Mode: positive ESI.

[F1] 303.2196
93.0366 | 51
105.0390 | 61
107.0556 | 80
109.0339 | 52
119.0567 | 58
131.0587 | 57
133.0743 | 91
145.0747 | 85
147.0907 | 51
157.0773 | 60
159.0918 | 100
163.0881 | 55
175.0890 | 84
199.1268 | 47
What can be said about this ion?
Unassigned. Retention time: 2.0 min.

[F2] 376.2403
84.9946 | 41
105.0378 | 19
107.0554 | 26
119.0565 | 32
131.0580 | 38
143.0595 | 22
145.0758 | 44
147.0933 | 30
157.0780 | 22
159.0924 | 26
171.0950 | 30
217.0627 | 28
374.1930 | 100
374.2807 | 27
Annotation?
By mass alone: 145.0758 C9H9N2+. Retention time: 2.0 min.

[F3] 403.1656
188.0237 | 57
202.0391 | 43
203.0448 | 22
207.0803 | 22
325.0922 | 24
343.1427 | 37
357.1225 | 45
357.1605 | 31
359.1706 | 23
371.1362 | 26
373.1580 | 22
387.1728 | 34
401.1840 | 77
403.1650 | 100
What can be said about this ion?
Mass differences fit CH2O2 to 357.1605, C2H6O to 357.1225, C2H4O2 to 343.1427. Retention time: 2.1 min.

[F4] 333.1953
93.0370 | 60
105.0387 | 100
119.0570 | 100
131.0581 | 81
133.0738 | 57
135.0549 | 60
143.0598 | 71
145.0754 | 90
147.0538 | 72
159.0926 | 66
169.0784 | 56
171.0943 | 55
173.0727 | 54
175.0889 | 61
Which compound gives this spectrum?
By mass alone: 143.0598 C9H7N2+. Retention time: 2.1 min.

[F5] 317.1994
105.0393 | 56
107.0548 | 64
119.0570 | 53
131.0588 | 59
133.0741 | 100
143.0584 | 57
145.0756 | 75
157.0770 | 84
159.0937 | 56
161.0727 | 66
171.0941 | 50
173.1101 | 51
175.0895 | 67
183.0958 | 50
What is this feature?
By mass alone: 145.0756 C9H9N2+. Retention time: 2.2 min.

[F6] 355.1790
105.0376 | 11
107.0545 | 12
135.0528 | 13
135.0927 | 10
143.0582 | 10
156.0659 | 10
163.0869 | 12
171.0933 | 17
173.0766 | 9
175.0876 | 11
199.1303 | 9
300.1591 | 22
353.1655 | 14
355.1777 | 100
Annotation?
By mass alone: 156.0659 C7H10NO3+. Retention time: 2.2 min.

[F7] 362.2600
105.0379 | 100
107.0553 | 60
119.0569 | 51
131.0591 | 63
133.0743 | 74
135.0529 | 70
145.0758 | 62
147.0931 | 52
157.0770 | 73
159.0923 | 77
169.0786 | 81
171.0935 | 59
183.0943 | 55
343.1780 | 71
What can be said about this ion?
By mass alone: 145.0758 C9H9N2+. Retention time: 2.3 min.

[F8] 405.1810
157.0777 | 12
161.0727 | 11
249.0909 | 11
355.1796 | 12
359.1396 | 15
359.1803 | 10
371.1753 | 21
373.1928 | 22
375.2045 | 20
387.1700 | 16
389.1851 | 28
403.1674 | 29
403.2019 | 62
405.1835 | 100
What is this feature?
Mass differences fit H2O to 387.1700. Retention time: 2.4 min.

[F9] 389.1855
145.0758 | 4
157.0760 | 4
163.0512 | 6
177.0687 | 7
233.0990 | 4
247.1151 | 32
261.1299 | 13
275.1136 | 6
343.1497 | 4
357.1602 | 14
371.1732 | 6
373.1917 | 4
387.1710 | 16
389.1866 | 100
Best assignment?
Mass differences fit H2O to 371.1732. By mass alone: 145.0758 C9H9N2+. Retention time: 2.4 min.

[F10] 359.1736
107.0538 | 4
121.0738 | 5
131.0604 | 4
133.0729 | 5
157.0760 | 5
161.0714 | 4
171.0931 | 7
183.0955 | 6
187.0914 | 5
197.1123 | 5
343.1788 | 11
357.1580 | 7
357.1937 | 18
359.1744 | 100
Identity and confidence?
Unassigned. Retention time: 2.4 min.

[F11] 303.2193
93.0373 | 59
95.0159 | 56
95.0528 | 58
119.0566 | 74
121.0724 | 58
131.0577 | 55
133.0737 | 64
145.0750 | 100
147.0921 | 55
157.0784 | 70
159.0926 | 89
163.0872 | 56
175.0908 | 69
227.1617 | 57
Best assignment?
By mass alone: 147.0921 C9H11N2+. Retention time: 2.4 min.

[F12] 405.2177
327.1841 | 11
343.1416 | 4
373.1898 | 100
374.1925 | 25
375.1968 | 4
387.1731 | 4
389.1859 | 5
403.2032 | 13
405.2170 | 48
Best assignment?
Ranked ion formulas (unconfirmed): C25H29N2O3+ (score 0.71, explains 43%). Top candidate: [M+H]+ of C25H28N2O3. Assuming C25H29N2O3+: fragments: 389.1859 C24H25N2O3+, 373.1898 C24H25N2O2+. Mass differences fit CH4O to 373.1898. Retention time: 2.6 min.

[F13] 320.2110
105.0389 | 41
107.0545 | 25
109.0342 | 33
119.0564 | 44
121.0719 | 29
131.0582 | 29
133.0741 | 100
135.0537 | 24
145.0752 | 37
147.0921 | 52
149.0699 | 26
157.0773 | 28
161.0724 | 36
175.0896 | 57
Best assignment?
By mass alone: 147.0921 C9H11N2+. Retention time: 2.6 min.

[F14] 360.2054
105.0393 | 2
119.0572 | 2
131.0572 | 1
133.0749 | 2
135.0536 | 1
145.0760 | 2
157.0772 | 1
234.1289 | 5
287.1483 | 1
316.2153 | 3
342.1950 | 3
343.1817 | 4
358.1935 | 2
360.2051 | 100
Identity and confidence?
Mass differences fit H2O to 342.1950, CO2 to 316.2153. By mass alone: 145.0760 C9H9N2+. Retention time: 2.7 min.

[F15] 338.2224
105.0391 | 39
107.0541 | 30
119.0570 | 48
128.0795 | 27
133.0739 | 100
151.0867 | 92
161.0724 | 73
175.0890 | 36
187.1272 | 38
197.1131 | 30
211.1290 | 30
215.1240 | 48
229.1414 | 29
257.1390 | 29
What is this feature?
By mass alone: 151.0867 C8H11N2O+. Retention time: 2.7 min.

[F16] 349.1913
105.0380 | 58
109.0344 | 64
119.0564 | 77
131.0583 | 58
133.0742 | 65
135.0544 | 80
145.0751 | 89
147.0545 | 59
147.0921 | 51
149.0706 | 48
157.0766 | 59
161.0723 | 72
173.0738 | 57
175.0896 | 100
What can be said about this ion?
By mass alone: 147.0921 C9H11N2+. Retention time: 2.7 min.

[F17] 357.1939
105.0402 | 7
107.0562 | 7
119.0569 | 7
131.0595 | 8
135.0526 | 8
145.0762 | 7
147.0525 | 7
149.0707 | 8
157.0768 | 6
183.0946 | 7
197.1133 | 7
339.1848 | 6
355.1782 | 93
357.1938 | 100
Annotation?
Ranked ion formulas (unconfirmed): C17H30N2O4P+ (score 0.47, explains 44%). By mass alone: 145.0762 C9H9N2+. Retention time: 2.8 min.

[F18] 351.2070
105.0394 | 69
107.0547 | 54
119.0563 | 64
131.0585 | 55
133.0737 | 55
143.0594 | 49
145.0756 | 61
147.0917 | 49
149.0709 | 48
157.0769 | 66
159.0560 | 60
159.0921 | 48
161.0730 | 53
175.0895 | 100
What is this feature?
By mass alone: 147.0917 C9H11N2+, 145.0756 C9H9N2+. Retention time: 2.8 min.

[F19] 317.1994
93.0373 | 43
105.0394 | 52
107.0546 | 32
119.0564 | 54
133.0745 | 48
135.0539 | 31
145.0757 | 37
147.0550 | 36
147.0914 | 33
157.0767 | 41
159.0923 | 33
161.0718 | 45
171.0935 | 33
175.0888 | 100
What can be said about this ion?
By mass alone: 147.0914 C9H11N2+, 145.0757 C9H9N2+. Retention time: 2.8 min.

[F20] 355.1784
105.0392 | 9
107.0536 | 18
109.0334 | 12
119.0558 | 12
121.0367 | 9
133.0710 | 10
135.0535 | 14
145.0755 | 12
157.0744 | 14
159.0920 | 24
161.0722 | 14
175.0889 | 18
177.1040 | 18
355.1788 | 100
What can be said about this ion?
By mass alone: 145.0755 C9H9N2+. Retention time: 2.8 min.

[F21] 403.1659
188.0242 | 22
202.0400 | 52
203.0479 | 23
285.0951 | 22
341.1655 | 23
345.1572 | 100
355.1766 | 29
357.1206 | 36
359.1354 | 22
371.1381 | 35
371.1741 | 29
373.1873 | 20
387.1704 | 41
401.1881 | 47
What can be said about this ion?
Mass differences fit CH4O to 371.1381. Retention time: 2.8 min.

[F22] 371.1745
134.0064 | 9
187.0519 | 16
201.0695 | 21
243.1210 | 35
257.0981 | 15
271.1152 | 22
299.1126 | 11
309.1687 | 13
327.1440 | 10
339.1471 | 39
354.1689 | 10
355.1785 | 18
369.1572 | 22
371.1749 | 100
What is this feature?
Mass differences fit CH4O to 339.1471. Retention time: 2.9 min.

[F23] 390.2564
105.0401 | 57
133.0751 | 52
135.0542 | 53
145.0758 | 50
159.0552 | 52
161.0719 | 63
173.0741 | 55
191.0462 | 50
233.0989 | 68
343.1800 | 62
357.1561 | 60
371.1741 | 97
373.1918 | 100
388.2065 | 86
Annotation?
By mass alone: 145.0758 C9H9N2+. Retention time: 3.0 min.

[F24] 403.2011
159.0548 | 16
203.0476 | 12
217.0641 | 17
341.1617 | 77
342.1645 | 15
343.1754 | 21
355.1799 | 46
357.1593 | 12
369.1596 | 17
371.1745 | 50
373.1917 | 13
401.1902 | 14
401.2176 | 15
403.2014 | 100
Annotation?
Mass differences fit CH4O to 371.1745, C2H6O to 357.1593. Retention time: 3.0 min.

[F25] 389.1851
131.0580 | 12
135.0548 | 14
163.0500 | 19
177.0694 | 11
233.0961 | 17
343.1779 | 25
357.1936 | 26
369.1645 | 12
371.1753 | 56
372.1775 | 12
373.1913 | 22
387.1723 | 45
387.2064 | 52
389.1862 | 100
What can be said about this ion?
Mass differences fit CH2O2 to 343.1779. Retention time: 3.1 min.

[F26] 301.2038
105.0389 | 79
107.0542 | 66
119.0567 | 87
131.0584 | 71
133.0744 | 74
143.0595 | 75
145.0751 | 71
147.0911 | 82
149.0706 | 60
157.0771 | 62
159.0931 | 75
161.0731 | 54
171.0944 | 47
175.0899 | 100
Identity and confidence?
Unknown. Retention time: 3.2 min.

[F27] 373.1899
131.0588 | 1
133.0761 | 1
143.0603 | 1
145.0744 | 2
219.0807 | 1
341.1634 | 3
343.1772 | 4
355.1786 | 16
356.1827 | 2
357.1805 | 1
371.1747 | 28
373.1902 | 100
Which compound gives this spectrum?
Mass differences fit H2O to 355.1786. By mass alone: 143.0603 C9H7N2+. Retention time: 3.2 min.

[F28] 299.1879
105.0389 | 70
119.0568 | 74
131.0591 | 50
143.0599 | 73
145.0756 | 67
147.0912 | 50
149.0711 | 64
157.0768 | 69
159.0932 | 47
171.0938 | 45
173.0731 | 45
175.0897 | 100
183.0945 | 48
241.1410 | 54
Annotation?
By mass alone: 147.0912 C9H11N2+, 145.0756 C9H9N2+, 143.0599 C9H7N2+. Retention time: 3.3 min.

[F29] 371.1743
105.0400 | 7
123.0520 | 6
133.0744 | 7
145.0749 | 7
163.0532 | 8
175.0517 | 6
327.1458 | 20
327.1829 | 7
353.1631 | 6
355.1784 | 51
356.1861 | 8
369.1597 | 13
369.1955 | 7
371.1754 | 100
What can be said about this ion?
Mass differences fit H2O to 353.1631, CO2 to 327.1829. Retention time: 3.4 min.

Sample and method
Sample origin: Sarcophyton glaucum
Acquired on: maXis
Study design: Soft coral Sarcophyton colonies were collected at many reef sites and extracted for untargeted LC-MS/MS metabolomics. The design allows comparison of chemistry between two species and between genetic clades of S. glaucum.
Latitude and longitude as deposited: 7.54 N, 134.47 E
Extract: dichloromethane-methanol (1:1)
Material: soft coral tissue, dried
Genotype: clade D
Method: C18 reverse phase, ESI positive, maXis
Data set: Sarcophyton coral samples from Palau
Tags: coral
Repository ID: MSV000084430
